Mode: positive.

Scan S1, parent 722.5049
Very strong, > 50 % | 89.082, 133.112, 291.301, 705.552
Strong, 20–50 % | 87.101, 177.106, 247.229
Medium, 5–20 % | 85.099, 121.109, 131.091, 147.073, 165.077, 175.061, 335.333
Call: Ion formula C37H72NO12+; adduct and structure open. This scan alone may not settle the call. Retention 2.2 min.

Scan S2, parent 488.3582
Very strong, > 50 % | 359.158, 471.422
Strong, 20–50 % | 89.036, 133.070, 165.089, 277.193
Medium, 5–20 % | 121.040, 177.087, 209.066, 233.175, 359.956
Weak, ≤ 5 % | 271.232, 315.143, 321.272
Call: Ion formula C26H50NO7+; adduct and structure open. This scan alone may not settle the call. Some main peaks are unassigned, so the spectrum may be mixed. Retention 2.2 min.

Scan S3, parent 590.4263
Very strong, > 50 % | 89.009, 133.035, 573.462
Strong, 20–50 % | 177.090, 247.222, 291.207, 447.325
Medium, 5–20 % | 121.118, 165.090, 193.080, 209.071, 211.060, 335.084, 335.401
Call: Ion formula C31H60NO9+; adduct and structure open. This scan alone may not settle the call. Some main peaks are unassigned, so the spectrum may be mixed. Retention 2.2 min.

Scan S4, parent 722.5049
Very strong, > 50 % | 89.060 [C4H9O2+], 133.086 [C6H13O3+], 247.205 [C17H27O+], 291.232 [C19H31O2+]
Strong, 20–50 % | 85.101 [C6H13+], 87.044 [C4H7O2+]
Medium, 5–20 % | 121.065 [C8H9O+], 131.070 [C6H11O3+], 147.080 [C10H11O+], 149.096 [C10H13O+], 165.091 [C10H13O2+], 177.112 [C8H17O4+], 273.221 [C19H29O+]
Weak, ≤ 5 % | 163.112 [C11H15O+]
Call: [M+NH4]+ of C37H68O12; a weak lead is CCCCCCCCCc1ccc(OCCOCCOCCOCCOCCOCCOCCOCCOCCOCCOCCO)cc1 or something close to it. Class: Phenol ethers. Retention 2.2 min.
Ranked candidates for C37H68O12 [M+NH4]+: CCCCCCCCCc1ccc(OCCOCCOCCOCCOCCOCCOCCOCCOCCOCCOCCO)cc1, p=37% | CCCCCCC(C)(C)c1ccc(OCCOCCOCCOCCOCCOCCOCCOCCOCCOCCOCCO)cc1, p=11% | CCC(C)CCC(CC)c1ccc(OCCOCCOCCOCCOCCOCCOCCOCCOCCOCCOCCO)cc1, p=6% | something else, p=46%

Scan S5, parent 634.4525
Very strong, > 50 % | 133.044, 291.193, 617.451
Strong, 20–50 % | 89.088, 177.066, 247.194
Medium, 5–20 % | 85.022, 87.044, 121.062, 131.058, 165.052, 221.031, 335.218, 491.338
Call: Ion formula C33H64NO10+; adduct and structure open. This scan alone may not settle the call. Retention 2.2 min.

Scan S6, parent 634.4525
Very strong, > 50 % | 617.426 [C33H61O10+ (loss of NH3)], 634.452 [precursor]
Medium, 5–20 % | 89.060 [C4H9O2+], 133.086 [C6H13O3+], 177.112 [C8H17O4+], 291.232 [C19H31O2+], 335.258 [C21H35O3+], 491.285 [C24H43O10+]
Weak, ≤ 5 % | 131.070 [C6H11O3+], 175.096, 221.138 [C10H21O5+], 265.164, 309.191, 573.399
Call: [M+NH4]+ of C33H60O10; best candidate, uncertain: Nonoxynol-9, CCCCCCCCCc1ccc(OCCOCCOCCOCCOCCOCCOCCOCCOCCO)cc1. Class: Phenol ethers. Retention 2.3 min.
Ranked candidates for C33H60O10 [M+NH4]+: Nonoxynol-9, CCCCCCCCCc1ccc(OCCOCCOCCOCCOCCOCCOCCOCCOCCO)cc1, p=63% | CCC(C)CCC(CC)c1ccc(OCCOCCOCCOCCOCCOCCOCCOCCOCCO)cc1, p=7% | CCC(C)CC(C)(CC)c1ccc(OCCOCCOCCOCCOCCOCCOCCOCCOCCO)cc1, p=6% | CCCCCCC(C)(C)c1ccc(OCCOCCOCCOCCOCCOCCOCCOCCOCCO)cc1, p=4% | something else, p=20%

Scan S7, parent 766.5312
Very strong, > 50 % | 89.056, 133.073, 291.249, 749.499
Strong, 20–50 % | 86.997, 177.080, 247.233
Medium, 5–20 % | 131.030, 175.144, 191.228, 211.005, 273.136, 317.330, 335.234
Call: Ion formula C39H76NO13+; adduct and structure open. This scan alone may not settle the call. Retention 2.3 min.

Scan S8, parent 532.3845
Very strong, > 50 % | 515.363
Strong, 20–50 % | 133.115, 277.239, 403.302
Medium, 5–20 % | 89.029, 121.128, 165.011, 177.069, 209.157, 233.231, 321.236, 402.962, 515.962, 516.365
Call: Ion formula C28H54NO8+; adduct and structure open. This scan alone may not settle the call. Retention 2.3 min.

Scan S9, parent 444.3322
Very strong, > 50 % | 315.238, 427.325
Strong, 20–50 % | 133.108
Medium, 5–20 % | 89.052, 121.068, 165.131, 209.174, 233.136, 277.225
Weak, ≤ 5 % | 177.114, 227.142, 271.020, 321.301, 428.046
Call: Ion formula C24H46NO6+; adduct and structure open. This scan alone may not settle the call. Retention 2.3 min.

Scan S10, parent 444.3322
Very strong, > 50 % | 315.180 [C16H27O6+ from *c1ccc(OCCOCCOCCOCCOCCO)cc1], 427.305 [C24H43O6+ (loss of NH3)]
Strong, 20–50 % | 444.332 [precursor]
Medium, 5–20 % | 133.086
Weak, ≤ 5 % | 165.091, 209.117, 277.216, 321.242
Call: [M+NH4]+ of C24H42O6, probably CC(C)(C)CC(C)(C)c1ccc(OCCOCCOCCOCCOCCO)cc1. Retention 2.3 min.
Ranked candidates for C24H42O6 [M+NH4]+: CC(C)(C)CC(C)(C)c1ccc(OCCOCCOCCOCCOCCO)cc1, p=76% | something else, p=24%

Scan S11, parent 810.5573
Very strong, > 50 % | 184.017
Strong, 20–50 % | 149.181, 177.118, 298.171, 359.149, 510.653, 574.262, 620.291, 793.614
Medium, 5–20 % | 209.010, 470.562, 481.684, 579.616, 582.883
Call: Ion formula C41H80NO14+; adduct and structure open. This scan alone may not settle the call. Retention 2.3 min.

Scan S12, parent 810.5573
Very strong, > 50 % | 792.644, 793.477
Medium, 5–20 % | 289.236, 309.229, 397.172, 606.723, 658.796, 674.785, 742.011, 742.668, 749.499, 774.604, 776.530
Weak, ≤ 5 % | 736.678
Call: Ion formula C41H80NO14+; adduct and structure open. This scan alone may not settle the call. Some main peaks are unassigned, so the spectrum may be mixed. Retention 2.3 min.

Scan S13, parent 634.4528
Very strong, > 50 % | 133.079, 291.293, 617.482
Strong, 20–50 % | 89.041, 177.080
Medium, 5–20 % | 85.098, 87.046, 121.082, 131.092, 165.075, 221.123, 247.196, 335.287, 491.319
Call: Ion formula C33H64NO10+; adduct and structure open. This scan alone may not settle the call. Some main peaks are unassigned, so the spectrum may be mixed. Retention 2.3 min.

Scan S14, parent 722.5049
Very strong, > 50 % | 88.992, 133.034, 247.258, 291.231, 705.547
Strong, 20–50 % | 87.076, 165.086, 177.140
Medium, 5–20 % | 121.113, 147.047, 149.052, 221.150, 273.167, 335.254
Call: Ion formula C37H72NO12+; adduct and structure open. This scan alone may not settle the call. Retention 2.3 min.

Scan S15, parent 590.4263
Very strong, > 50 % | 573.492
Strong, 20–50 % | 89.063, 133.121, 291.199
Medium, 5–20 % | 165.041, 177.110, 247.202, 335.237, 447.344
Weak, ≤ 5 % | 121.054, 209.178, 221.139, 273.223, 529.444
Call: Ion formula C31H60NO9+; adduct and structure open. This scan alone may not settle the call. Retention 2.3 min.

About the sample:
Sample origin: Komagataella phaffii
MS platform: Orbitrap ID-X
Material: yeast cells
Method: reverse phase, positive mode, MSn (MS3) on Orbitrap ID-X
Data set: Komagataella phaffii lipids RP IDX
Tags: yeast, RP, lipids
Repository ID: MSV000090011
